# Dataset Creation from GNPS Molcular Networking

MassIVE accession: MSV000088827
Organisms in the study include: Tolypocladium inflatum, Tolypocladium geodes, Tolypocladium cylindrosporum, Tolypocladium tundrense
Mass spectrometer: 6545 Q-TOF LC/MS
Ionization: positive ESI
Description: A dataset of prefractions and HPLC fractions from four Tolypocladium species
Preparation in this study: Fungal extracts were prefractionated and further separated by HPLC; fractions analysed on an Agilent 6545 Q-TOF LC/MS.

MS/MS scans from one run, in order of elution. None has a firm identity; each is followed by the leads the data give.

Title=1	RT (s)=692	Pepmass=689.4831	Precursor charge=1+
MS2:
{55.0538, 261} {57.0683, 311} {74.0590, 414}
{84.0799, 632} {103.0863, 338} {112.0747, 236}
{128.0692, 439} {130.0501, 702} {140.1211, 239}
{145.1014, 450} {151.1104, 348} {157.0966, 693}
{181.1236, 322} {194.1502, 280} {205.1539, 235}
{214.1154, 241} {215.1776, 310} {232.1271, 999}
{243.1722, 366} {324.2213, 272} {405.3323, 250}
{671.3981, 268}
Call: Small ions: 145.1014 C11H13+, 130.0501 C5H8NO3+, 103.0863 C4H11N2O+, 84.0799 C5H10N+, 74.0590 C3H8NO+, 55.0538 C4H7+. No confident formula. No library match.

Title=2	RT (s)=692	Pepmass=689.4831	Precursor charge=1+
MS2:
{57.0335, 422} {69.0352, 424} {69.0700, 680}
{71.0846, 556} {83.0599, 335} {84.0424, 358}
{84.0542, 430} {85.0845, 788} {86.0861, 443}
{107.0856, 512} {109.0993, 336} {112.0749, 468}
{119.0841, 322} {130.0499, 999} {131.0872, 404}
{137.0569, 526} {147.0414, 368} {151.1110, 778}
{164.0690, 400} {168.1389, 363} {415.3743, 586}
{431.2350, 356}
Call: Small ions: 168.1389 C10H18NO+, 130.0499 C5H8NO3+, 107.0856 C8H11+, 83.0599 C4H7N2+, 71.0846 C5H11+, 69.0700 C5H9+, 57.0335 C3H5O+. No confident formula. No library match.

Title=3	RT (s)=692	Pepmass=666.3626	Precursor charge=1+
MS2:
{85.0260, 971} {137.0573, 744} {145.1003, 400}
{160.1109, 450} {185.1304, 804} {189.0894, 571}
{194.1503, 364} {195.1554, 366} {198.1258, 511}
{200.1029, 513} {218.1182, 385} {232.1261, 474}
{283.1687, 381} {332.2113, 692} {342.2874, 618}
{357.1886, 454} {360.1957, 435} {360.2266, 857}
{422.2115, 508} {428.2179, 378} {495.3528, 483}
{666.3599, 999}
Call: Small ions: 145.1003 C11H13+. No confident formula. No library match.

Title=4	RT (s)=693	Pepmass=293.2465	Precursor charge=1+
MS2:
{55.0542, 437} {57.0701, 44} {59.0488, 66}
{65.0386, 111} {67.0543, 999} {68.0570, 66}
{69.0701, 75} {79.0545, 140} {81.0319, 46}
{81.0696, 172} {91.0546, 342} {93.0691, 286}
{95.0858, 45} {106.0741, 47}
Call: Tentatively the lipid FA 18:3 methyl ester (C19H32O2, [M+H]+).
Peak assignments: 55.0542 C4H7+; 57.0701 C4H9+; 59.0488 C3H7O+; 65.0386 C5H5+; 67.0543 C5H7+; 69.0701 C5H9+; 79.0545 C6H7+; 81.0696 C6H9+; 91.0546 C7H7+; 93.0691 C7H9+; 95.0858 C7H11+

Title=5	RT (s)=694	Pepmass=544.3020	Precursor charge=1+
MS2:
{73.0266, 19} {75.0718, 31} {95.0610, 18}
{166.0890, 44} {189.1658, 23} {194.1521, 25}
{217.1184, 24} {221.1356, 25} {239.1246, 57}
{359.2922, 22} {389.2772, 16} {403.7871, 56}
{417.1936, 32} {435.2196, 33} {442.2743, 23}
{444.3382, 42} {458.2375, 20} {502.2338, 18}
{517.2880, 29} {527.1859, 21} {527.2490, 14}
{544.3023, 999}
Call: Small ions: 95.0610 C5H7N2+. No confident formula. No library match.

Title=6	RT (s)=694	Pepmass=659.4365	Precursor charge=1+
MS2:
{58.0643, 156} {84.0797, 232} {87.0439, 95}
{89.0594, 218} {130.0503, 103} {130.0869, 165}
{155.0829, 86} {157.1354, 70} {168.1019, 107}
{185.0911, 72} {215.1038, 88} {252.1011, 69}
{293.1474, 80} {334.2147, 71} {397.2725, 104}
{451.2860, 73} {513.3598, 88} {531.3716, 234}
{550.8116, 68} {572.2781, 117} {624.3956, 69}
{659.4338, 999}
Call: Small ions: 130.0869 C6H12NO2+, 130.0503 C5H8NO3+, 89.0594 C4H9O2+, 87.0439 C4H7O2+, 84.0797 C5H10N+, 58.0643 C3H8N+. No confident formula. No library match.

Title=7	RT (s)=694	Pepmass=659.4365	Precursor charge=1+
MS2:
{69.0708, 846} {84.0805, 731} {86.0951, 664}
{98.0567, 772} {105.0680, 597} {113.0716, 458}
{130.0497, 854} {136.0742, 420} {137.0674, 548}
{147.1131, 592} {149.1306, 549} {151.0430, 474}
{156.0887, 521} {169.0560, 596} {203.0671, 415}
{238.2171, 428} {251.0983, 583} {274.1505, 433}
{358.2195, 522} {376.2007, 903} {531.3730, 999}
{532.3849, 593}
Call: Small ions: 130.0497 C5H8NO3+, 113.0716 C5H9N2O+, 84.0805 C5H10N+, 69.0708 C5H9+. No confident formula. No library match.

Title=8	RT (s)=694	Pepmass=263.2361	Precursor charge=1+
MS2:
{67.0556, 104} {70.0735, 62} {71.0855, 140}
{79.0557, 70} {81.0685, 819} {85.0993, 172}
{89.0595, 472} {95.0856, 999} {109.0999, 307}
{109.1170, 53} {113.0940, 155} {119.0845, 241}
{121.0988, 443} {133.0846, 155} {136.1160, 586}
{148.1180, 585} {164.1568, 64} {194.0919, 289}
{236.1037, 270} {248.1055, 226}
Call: Likely formula C18H30O ([M+H]+, ion C18H31O+). Some main peaks are unassigned, so the spectrum may be mixed.
